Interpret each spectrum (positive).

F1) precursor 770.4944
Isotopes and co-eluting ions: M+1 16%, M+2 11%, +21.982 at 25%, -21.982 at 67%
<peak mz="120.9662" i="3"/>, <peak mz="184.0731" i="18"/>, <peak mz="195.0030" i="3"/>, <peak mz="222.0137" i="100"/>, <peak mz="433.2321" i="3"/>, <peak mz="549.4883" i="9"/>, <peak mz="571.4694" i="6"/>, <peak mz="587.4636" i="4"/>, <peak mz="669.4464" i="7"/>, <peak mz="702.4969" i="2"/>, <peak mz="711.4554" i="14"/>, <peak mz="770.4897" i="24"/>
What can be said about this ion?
Tentative composition C39H74NNaO10P+. Elutes at 389 s. Collision energy 23.
Annotated peaks: m/z 222.0137 C4H10NNaO6P+ | m/z 549.4883 C35H65O4+ | m/z 571.4694 C35H64NaO4+ | m/z 587.4636 C35H64NaO5+ | m/z 669.4464 C35H67NaO8P+ | m/z 711.4554 C37H69NaO9P+ | m/z 770.4897 C39H74NNaO10P+ precursor

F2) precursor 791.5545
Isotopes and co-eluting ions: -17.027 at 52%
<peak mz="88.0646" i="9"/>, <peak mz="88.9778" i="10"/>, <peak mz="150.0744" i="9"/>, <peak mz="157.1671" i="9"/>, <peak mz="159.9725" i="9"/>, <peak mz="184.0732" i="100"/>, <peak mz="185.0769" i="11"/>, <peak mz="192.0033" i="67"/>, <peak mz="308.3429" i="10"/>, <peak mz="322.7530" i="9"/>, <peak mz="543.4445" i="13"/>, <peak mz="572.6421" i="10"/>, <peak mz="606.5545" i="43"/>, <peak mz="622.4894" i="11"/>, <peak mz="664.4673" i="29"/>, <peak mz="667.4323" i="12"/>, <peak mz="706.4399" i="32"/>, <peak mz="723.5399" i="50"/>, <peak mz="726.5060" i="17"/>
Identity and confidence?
Tentatively the lipid PS 35:2 (C41H76NO10P, [M+NH4]+). Elutes at 393 s. Collision energy 23.
Annotated peaks: m/z 184.0732 C5H15NO4P+ | m/z 726.5060 C40H73NO8P+

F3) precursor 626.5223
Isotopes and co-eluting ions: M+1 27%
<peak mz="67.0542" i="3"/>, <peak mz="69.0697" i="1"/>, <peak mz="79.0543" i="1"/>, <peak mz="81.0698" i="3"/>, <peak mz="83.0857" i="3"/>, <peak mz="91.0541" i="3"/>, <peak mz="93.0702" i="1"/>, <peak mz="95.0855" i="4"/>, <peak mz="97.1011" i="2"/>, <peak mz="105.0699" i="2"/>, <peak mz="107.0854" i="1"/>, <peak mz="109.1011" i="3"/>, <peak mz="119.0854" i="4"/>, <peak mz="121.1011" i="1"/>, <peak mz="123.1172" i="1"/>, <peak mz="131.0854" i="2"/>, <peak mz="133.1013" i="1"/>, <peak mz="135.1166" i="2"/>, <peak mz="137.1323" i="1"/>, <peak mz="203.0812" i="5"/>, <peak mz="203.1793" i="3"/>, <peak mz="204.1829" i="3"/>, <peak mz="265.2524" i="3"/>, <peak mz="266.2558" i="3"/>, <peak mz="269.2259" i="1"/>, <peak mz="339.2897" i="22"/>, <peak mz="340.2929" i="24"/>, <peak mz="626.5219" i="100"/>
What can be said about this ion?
Composition C41H69O4+; not identified further. Likely class: Glycerolipids. The selected precursor is its M+1 isotope peak. Elutes at 389 s. Collision energy 23.

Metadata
Sample origin: Homo sapiens
Instrument: Thermo Orbitrap Exploris 240
Material: cultured fibroblast cells
Strain: HFF-hTERT fibroblasts
Treatment: mock infection
Time: 48 hours post infection
Run details: infection status: Uninfected
Dataset: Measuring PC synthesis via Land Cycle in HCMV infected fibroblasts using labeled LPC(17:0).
